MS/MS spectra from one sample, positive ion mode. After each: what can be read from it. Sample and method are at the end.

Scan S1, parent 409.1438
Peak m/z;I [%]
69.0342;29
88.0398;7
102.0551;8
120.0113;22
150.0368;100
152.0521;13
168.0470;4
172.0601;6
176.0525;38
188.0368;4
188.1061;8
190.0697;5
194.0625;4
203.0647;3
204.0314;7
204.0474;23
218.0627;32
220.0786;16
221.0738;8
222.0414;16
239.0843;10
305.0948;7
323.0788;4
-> Formula candidates: C19H25N2O6S+, score 0.17. Small ions: 102.0551 C4H8NO2+, 88.0398 C3H6NO2+. Retention time: 40.0 min.

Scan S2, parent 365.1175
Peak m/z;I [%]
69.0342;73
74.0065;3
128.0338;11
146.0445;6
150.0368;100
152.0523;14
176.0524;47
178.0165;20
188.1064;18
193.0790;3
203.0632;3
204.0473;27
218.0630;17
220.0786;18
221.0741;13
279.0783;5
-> Best ion formula, uncertain: C17H21N2O5S+. Estimated probability 0.63. Retention time: 40.0 min.
Peak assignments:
69.0342 C4H5O+
128.0338 C5H6NO3+
146.0445 C5H8NO4+
150.0368 C8H8NS+
152.0523 C8H10NS+
176.0524 C10H10NS+
178.0165 C5H8NO4S+
188.1064 C12H14NO+
204.0473 C11H10NOS+
218.0630 C12H12NOS+
220.0786 C12H14NOS+
221.0741 C11H13N2OS+

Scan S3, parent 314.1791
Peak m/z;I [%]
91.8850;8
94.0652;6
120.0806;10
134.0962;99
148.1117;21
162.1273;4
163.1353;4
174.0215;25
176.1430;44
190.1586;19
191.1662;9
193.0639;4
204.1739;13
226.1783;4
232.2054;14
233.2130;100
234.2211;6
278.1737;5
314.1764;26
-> Formula candidates: C16H28NO3S+, score 0.73. Top candidate: [M+H]+ of C16H27NO3S. If C16H28NO3S+: fragment formulas: 278.1737 C16H24NO3+, 234.2211 C16H28N+, 232.2054 C16H26N+, 226.1783 C13H24NO2+, 204.1739 C14H22N+, 190.1586 C13H20N+, 176.1430 C12H18N+, 174.0215 C6H8NO3S+, 162.1273 C11H16N+, 148.1117 C10H14N+, 134.0962 C9H12N+, 120.0806 C8H10N+, 94.0652 C6H8N+. Retention time: 40.0 min.

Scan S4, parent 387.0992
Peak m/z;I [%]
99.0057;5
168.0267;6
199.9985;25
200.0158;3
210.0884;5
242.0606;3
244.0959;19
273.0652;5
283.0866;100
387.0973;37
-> C17H20N2NaO5S+; most likely C17H20N2O5S as [M+Na]+. No structure assigned. Estimated probability 0.85. Retention time: 40.0 min.
Peak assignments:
99.0057 C2H4NaO3+
168.0267 C5H7NNaO4+
210.0884 C12H13NNaO+
283.0866 C14H16N2NaOS+
387.0973 C17H20N2NaO5S+ precursor

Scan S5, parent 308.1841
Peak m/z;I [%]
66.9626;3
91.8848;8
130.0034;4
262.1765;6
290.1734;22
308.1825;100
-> Best ion formula, uncertain: C15H27NNaO4+. Estimated probability 0.87. Retention time: 40.0 min.
Peak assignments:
262.1765 C14H25NNaO2+ (CH2O2 lost)
290.1734 C15H25NNaO3+ (H2O lost)
308.1825 C15H27NNaO4+ precursor

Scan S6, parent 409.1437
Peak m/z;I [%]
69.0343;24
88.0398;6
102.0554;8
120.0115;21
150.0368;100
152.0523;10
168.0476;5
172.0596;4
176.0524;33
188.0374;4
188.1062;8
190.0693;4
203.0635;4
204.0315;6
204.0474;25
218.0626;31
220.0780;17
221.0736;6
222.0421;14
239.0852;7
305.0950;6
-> Formula candidates: C19H25N2O6S+, score 0.13. Small ions: 102.0554 C4H8NO2+, 88.0398 C3H6NO2+. Retention time: 40.0 min.

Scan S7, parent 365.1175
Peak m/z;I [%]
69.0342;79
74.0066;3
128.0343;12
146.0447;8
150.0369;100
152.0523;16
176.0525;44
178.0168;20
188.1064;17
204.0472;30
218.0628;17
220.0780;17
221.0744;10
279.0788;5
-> Best ion formula, uncertain: C17H21N2O5S+. Estimated probability 0.63. Retention time: 40.0 min.
Peak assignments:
69.0342 C4H5O+
128.0343 C5H6NO3+
146.0447 C5H8NO4+
150.0369 C8H8NS+
152.0523 C8H10NS+
176.0525 C10H10NS+
178.0168 C5H8NO4S+
188.1064 C12H14NO+
204.0472 C11H10NOS+
218.0628 C12H12NOS+
220.0780 C12H14NOS+
221.0744 C11H13N2OS+
279.0788 C13H15N2O3S+ (C4H6O2 lost)

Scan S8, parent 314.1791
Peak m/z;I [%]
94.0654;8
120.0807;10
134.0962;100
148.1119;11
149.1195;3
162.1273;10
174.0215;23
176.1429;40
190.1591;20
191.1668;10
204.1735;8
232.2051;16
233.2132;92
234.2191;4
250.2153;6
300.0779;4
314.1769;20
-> Formula candidates: C16H28NO3S+, score 0.74. Top candidate: [M+H]+ of C16H27NO3S. If C16H28NO3S+: fragments: 250.2153 C16H28NO+, 232.2051 C16H26N+, 204.1735 C14H22N+, 190.1591 C13H20N+, 176.1429 C12H18N+, 174.0215 C6H8NO3S+, 162.1273 C11H16N+, 148.1119 C10H14N+, 134.0962 C9H12N+, 120.0807 C8H10N+, 94.0654 C6H8N+. Retention time: 40.0 min.

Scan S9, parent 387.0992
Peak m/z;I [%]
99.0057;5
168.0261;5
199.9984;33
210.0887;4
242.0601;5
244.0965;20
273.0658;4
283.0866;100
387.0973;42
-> C17H20N2NaO5S+; most likely C17H20N2O5S as [M+Na]+. No structure assigned. Estimated probability 0.86. Retention time: 40.0 min.
Peak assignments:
99.0057 C2H4NaO3+
168.0261 C5H7NNaO4+
242.0601 C12H13NNaOS+
244.0965 C14H14NO3+
283.0866 C14H16N2NaOS+
387.0973 C17H20N2NaO5S+ precursor

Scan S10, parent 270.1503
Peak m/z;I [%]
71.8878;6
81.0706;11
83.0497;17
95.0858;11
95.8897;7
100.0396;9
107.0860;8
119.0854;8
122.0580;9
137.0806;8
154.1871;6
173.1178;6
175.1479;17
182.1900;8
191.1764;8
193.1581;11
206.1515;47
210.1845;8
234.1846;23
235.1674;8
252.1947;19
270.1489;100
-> Small ions: 119.0854 C9H11+, 107.0860 C8H11+, 100.0396 C4H6NO2+, 95.0858 C7H11+, 81.0706 C6H9+. Retention time: 40.0 min.

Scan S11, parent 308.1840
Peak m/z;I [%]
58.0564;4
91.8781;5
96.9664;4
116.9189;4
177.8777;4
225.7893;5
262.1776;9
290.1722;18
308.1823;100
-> Best ion formula, uncertain: C15H27NNaO4+. This scan alone may not settle the call. Retention time: 40.0 min.

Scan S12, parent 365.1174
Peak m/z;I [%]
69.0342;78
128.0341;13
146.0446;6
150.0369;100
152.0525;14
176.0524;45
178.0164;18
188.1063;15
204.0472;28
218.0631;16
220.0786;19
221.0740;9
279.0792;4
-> Best ion formula, uncertain: C17H21N2O5S+. Estimated probability 0.63. Retention time: 40.0 min.
Peak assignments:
69.0342 C4H5O+
128.0341 C5H6NO3+
146.0446 C5H8NO4+
150.0369 C8H8NS+
152.0525 C8H10NS+
176.0524 C10H10NS+
178.0164 C5H8NO4S+
188.1063 C12H14NO+
204.0472 C11H10NOS+
218.0631 C12H12NOS+
220.0786 C12H14NOS+
221.0740 C11H13N2OS+
279.0792 C13H15N2O3S+ (C4H6O2 lost)

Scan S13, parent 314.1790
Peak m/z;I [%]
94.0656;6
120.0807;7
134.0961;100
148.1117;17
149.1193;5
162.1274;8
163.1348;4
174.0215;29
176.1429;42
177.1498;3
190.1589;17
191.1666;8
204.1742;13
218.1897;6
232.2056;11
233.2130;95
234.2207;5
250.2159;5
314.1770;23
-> Formula candidates: C16H28NO3S+, score 0.67. Top candidate: [M+H]+ of C16H27NO3S. If C16H28NO3S+: assigned ions: 250.2159 C16H28NO+, 234.2207 C16H28N+, 232.2056 C16H26N+, 218.1897 C15H24N+, 204.1742 C14H22N+, 190.1589 C13H20N+, 176.1429 C12H18N+, 174.0215 C6H8NO3S+, 162.1274 C11H16N+, 148.1117 C10H14N+, 134.0961 C9H12N+, 120.0807 C8H10N+, 94.0656 C6H8N+. Retention time: 40.0 min.

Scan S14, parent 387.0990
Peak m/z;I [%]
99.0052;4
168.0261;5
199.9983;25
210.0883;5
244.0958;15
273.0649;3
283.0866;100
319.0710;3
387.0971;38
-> C17H20N2NaO5S+; most likely C17H20N2O5S as [M+Na]+. No structure assigned. Estimated probability 0.86. Retention time: 40.0 min.
Peak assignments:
168.0261 C5H7NNaO4+
210.0883 C12H13NNaO+
283.0866 C14H16N2NaOS+
387.0971 C17H20N2NaO5S+ precursor

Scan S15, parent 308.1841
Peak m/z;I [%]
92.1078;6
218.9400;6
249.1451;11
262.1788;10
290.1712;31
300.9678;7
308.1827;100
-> Best ion formula, uncertain: C15H27NNaO4+. Estimated probability 0.57. Retention time: 40.1 min.
Peak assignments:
249.1451 C13H22NaO3+ (C2H5NO lost)
262.1788 C14H25NNaO2+ (CH2O2 lost)
290.1712 C15H25NNaO3+ (H2O lost)
308.1827 C15H27NNaO4+ precursor
Possible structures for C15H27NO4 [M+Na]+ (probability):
CCCCCC=CCCCNC(CCC(=O)O)C(=O)O, p=13%
other, p=87%

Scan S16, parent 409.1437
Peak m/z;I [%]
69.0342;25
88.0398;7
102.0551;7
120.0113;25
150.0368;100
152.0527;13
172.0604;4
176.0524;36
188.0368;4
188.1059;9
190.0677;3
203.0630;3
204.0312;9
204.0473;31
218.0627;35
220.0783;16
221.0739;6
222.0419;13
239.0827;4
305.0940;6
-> Formula candidates: C19H25N2O6S+, score 0.14. Small ions: 102.0551 C4H8NO2+, 88.0398 C3H6NO2+. Retention time: 40.1 min.

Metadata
Source: Streptomyces coelicolor
Acquired on: Diones UltiMate 3000
Preparation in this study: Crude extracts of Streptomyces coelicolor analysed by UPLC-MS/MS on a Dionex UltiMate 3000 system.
Title: Streptomyces data August 2019
